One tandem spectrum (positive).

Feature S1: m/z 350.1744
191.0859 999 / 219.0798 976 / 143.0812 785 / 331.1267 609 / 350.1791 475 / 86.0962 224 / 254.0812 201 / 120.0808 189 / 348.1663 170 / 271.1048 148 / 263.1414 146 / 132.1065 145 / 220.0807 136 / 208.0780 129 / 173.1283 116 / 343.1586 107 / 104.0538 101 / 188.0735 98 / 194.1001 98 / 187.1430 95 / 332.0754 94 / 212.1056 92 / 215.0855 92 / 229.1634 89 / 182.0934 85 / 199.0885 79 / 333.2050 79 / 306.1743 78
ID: Best ion formula, uncertain: C14H28N3O5S+. (p = 0.54). RT 2.3 min.
Possible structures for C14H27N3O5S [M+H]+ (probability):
  Ser-Met-Leu, CSCCC(NC(=O)C(N)CO)C(=O)NC(CC(C)C)C(=O)O (21%)
  Ser-Met-Ile, CCC(C)C(NC(=O)C(CCSC)NC(=O)C(N)CO)C(=O)O (9%)
  Met-Ser-Leu, CSCCC(N)C(=O)NC(CO)C(=O)NC(CC(C)C)C(=O)O (8%)
  Met-Ser-Ile, CCC(C)C(NC(=O)C(CO)NC(=O)C(N)CCSC)C(=O)O (4%)
  none of these (58%)
Assigned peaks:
  263.1414 C11H23N2O3S+
  254.0812 C7H16N3O5S+
  219.0798 C8H15N2O3S+
  215.0855 C9H15N2O2S+
  212.1056 C6H18N3O3S+
  208.0780 C11H14NOS+
  194.1001 C11H16NS+
  188.0735 C8H14NO2S+
  187.1430 C9H19N2O2+
  173.1283 C8H17N2O2+
  143.0812 C6H11N2O2+
  120.0808 C8H10N+
  86.0962 C5H12N+

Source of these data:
Organism: Mus musculus
Mass spectrometer: maXis
Preparation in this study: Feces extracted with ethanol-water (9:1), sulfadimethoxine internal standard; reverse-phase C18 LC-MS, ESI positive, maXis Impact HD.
Time: 2-3 months
Material: feces
Treatment: normal chow diet
Method: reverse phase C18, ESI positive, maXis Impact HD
Strain: FVB
Extract: ethanol-water (9:1)
Antibiotics: none
Project: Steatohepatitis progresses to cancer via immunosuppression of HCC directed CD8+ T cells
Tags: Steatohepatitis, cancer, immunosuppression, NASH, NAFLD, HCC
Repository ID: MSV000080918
